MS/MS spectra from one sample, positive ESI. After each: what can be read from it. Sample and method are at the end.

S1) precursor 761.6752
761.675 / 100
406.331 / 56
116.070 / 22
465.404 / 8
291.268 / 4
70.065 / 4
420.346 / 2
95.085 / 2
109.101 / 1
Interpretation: Small ions: 116.070 C5H10NO2+, 70.065 C4H8N+. It comes off at 1427 s.

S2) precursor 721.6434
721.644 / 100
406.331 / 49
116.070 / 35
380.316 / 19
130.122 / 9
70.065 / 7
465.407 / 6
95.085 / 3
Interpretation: Tentative formulas, best first: C44H85N2O5+ 0.20. Small ions: 116.070 C5H10NO2+, 95.085 C7H11+, 70.065 C4H8N+. It comes off at 1427 s.

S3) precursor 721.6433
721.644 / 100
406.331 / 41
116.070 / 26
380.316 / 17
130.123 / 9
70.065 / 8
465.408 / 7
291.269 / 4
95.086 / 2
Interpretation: Tentative formulas, best first: C44H85N2O5+ 0.20. Small ions: 116.070 C5H10NO2+, 70.065 C4H8N+. It comes off at 1428 s.

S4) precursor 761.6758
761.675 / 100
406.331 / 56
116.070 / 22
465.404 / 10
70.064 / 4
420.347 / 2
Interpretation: Small ions: 116.070 C5H10NO2+, 70.064 C4H8N+. It comes off at 1429 s.

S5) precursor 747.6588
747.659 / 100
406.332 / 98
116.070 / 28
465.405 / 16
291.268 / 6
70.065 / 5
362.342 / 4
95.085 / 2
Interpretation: Tentative formulas, best first: C46H87N2O5+ 0.11. Small ions: 116.070 C5H10NO2+, 70.065 C4H8N+. It comes off at 1430 s.

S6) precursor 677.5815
115.086 / 100 <C5H11N2O+>
677.581 / 73 <C41H77N2O5+ (precursor)>
70.065 / 23 <C4H8N+>
406.332 / 9 <C25H44NO3+>
133.096 / 8 <C5H13N2O2+>
95.085 / 4
159.077 / 4
Interpretation: [M+H]+ of C41H76N2O5; a weak lead is CCCCCC=CCC=CCCCCCCCCCC(=O)OC(CCCCCCCC)CCCCCCC(=O)NC(CCCN)C(=O)O or something close to it. Confidence 0.52. It comes off at 1431 s.
Ranked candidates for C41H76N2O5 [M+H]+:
CCCCCCCCC=CCCCCCCCC(=O)OC(C=CCCCCCCCC)CCCCCCC(=O)NC(CCCN)C(=O)O 18%
CCCCCC=CCC=CCCCCCCCC(=O)OC(CCCCCCCCC)CCCCCCCC(=O)NC(CCCN)C(=O)O 6%
CCCCCC=CCC=CCCCCCCCCCC(=O)OC(CCCCCCCC)CCCCCCC(=O)NC(CCCN)C(=O)O 4%
CCCCCCC=CCC=CCCCCCCCC(=O)OC(CCCCCCCC)CCCCCCCC(=O)NC(CCCN)C(=O)O 4%
CCCCCCC=CCC=CCCCCCCCCCC(=O)OC(CCCCCCC)CCCCCCC(=O)NC(CCCN)C(=O)O 4%
something else 64%

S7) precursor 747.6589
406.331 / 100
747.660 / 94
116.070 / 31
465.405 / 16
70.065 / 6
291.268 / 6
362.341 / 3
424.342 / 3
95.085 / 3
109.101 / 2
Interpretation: Tentative formulas, best first: C46H87N2O5+ 0.12. Small ions: 116.070 C5H10NO2+, 70.065 C4H8N+. It comes off at 1432 s.

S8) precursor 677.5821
115.086 / 100 <C5H11N2O+>
677.581 / 78 <C41H77N2O5+ (precursor)>
70.065 / 26 <C4H8N+>
133.097 / 9 <C5H13N2O2+>
406.332 / 8 <C25H44NO3+>
291.267 / 5 <C20H35O+>
95.086 / 4
Interpretation: [M+H]+ of C41H76N2O5; a weak lead is CCCCCC=CCC=CCCCCCCCCCC(=O)OC(CCCCCCCC)CCCCCCC(=O)NC(CCCN)C(=O)O or something close to it. Confidence 0.52. It comes off at 1433 s.
Ranked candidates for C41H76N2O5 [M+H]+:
CCCCCCCCC=CCCCCCCCC(=O)OC(C=CCCCCCCCC)CCCCCCC(=O)NC(CCCN)C(=O)O 18%
CCCCCC=CCC=CCCCCCCCC(=O)OC(CCCCCCCCC)CCCCCCCC(=O)NC(CCCN)C(=O)O 6%
CCCCCC=CCC=CCCCCCCCCCC(=O)OC(CCCCCCCC)CCCCCCC(=O)NC(CCCN)C(=O)O 4%
CCCCCCC=CCC=CCCCCCCCC(=O)OC(CCCCCCCC)CCCCCCCC(=O)NC(CCCN)C(=O)O 4%
CCCCCCC=CCC=CCCCCCCCCCC(=O)OC(CCCCCCC)CCCCCCC(=O)NC(CCCN)C(=O)O 4%
something else 64%

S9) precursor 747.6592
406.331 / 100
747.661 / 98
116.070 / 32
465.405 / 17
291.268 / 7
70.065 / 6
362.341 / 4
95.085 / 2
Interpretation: Tentative formulas, best first: C46H87N2O5+ 0.13. Small ions: 116.070 C5H10NO2+, 70.065 C4H8N+. It comes off at 1433 s.

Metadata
Organism or sample type: Ruegeria
Acquired on: impact II
Preparation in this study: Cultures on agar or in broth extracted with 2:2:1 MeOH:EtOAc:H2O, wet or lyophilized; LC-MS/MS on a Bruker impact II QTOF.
Sample metadata: strain: Ofav3-42; medium: agar; extract: Lyophilized
Study: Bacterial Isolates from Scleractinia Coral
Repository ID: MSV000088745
